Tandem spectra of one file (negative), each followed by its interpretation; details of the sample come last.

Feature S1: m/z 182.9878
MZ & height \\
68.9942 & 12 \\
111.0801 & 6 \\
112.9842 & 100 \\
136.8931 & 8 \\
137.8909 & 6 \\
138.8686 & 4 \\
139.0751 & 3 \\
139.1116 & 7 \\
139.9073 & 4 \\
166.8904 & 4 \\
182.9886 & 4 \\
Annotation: Likely inorganic or metal-containing ion. The spectrum may be mixed. Retention time: 25.4 min. CE 21.5.

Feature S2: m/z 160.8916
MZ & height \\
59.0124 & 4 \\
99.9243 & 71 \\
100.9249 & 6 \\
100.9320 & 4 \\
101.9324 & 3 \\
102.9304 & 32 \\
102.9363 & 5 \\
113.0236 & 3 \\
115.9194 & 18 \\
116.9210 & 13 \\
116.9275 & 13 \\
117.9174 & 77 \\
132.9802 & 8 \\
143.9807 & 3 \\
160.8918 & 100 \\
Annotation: Likely inorganic or metal-containing ion. The spectrum may be mixed. Retention time: 25.4 min. CE 21.5.

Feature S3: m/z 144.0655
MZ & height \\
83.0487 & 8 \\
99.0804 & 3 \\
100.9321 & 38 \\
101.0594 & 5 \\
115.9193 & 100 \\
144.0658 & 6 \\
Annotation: Likely inorganic or metal-containing ion. Retention time: 25.4 min. CE 21.5.

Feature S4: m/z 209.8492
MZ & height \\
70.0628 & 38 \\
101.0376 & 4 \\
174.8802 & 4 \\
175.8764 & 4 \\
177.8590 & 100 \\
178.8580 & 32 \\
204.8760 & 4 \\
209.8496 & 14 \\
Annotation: Likely inorganic or metal-containing ion. Retention time: 25.4 min. CE 21.5.

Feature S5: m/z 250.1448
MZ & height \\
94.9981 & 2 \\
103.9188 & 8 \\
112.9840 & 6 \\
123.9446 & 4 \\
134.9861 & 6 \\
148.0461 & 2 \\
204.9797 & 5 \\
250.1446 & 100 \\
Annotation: Likely inorganic or metal-containing ion. The spectrum may be mixed. Retention time: 25.4 min. CE 21.5.

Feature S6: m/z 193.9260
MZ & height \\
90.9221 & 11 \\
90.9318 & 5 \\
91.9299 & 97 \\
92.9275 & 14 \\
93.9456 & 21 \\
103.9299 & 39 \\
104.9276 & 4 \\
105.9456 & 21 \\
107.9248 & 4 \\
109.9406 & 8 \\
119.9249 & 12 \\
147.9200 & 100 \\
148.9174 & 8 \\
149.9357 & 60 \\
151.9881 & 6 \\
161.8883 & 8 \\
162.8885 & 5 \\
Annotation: Likely inorganic or metal-containing ion. Retention time: 25.4 min. CE 21.5.

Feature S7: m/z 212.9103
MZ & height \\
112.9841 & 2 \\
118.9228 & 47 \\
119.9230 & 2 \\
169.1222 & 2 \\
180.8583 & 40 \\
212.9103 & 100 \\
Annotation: Likely inorganic or metal-containing ion. Retention time: 25.4 min. CE 21.5.

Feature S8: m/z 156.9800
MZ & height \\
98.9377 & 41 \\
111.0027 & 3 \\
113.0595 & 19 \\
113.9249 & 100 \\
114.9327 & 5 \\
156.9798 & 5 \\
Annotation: Likely inorganic or metal-containing ion. The spectrum may be mixed. Retention time: 25.4 min. CE 21.5.

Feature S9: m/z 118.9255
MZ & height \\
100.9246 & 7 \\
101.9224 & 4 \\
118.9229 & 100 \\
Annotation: Likely inorganic or metal-containing ion. This scan alone may not settle the call. The spectrum may be mixed. Retention time: 25.4 min. CE 21.5.

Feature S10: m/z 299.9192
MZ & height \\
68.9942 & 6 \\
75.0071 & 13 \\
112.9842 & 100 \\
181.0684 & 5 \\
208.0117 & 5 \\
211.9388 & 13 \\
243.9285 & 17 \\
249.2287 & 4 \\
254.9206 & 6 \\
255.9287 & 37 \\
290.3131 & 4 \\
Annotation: Likely inorganic or metal-containing ion. Retention time: 25.4 min. CE 21.5.

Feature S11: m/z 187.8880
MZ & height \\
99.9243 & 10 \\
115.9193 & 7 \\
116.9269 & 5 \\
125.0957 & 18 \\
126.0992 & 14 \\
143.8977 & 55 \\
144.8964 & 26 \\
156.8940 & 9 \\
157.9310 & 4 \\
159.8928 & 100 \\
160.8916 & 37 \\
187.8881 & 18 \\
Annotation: Likely inorganic or metal-containing ion. Retention time: 25.4 min. CE 21.5.

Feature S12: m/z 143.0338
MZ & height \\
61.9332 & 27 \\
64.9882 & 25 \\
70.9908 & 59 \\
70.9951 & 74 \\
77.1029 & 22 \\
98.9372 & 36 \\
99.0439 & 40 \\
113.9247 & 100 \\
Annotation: Likely inorganic or metal-containing ion. This scan alone may not settle the call. The spectrum may be mixed. Retention time: 25.4 min. CE 21.5.

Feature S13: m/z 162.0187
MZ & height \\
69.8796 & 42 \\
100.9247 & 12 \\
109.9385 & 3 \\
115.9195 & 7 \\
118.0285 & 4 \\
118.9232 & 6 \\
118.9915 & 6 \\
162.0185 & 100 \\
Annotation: Likely inorganic or metal-containing ion. Retention time: 25.4 min. CE 21.5.

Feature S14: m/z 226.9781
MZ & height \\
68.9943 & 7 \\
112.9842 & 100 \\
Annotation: Likely inorganic or metal-containing ion. This scan alone may not settle the call. Retention time: 25.5 min. CE 21.5.

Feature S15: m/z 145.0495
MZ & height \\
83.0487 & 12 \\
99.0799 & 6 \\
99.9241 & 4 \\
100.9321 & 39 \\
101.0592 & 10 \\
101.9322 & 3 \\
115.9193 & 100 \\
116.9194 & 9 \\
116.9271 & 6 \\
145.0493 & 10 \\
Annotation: Likely inorganic or metal-containing ion. The spectrum may be mixed. Retention time: 25.5 min. CE 21.5.

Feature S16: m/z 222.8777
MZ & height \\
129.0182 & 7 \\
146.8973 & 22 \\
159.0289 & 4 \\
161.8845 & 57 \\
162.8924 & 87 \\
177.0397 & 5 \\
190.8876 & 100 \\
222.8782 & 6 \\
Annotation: Likely inorganic or metal-containing ion. Retention time: 25.5 min. CE 21.5.

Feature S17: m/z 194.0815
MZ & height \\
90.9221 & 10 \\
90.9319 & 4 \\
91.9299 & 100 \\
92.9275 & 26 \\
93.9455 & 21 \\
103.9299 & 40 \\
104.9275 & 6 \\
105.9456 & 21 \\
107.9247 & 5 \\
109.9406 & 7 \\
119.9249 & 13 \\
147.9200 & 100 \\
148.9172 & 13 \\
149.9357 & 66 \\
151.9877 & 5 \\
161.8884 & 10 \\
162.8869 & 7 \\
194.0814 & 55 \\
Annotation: Likely inorganic or metal-containing ion. The spectrum may be mixed. Retention time: 25.5 min. CE 21.5.

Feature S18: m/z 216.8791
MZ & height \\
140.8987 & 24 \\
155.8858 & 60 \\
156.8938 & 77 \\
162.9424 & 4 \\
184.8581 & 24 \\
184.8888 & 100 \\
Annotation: Likely inorganic or metal-containing ion. Retention time: 25.5 min. CE 21.5.

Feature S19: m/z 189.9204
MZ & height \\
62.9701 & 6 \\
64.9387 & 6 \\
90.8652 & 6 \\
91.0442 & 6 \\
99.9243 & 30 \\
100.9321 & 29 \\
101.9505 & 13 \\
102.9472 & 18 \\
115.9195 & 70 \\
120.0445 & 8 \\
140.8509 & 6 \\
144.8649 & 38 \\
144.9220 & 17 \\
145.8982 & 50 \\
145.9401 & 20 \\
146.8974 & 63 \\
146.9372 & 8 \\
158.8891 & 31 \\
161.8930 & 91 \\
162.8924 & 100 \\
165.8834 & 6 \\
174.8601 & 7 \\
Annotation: Likely inorganic or metal-containing ion. Retention time: 25.5 min. CE 21.5.

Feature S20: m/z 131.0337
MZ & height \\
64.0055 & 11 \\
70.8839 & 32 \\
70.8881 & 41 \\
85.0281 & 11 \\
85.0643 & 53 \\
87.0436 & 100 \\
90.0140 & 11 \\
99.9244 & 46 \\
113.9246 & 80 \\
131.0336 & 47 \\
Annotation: Neutral losses: CO2 to 87.0436. The spectrum may be mixed. Retention time: 25.5 min. CE 21.5.

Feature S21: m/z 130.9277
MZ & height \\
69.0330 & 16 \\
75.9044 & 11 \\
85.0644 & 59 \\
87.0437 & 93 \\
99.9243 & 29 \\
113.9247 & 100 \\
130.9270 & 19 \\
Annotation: Likely inorganic or metal-containing ion. This scan alone may not settle the call. The spectrum may be mixed. Retention time: 25.5 min. CE 21.5.

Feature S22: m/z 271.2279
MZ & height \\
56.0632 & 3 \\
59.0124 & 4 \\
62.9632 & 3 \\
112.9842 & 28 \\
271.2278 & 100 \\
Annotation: Best ion formula, uncertain: C16H31O3-. Retention time: 25.5 min. CE 21.5.

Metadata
Organism: Solanum lycopersicum
Mass spectrometer: Thermo Q Exactive Plus Orbitrap
Study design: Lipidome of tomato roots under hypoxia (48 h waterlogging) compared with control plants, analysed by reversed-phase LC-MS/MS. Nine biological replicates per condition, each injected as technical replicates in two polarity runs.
Treatment: hypoxia (48 h waterlogging)
Extract: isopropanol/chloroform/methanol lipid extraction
Method: C30 reversed phase, negative mode
Strain: Moneymaker
Material: roots
Project: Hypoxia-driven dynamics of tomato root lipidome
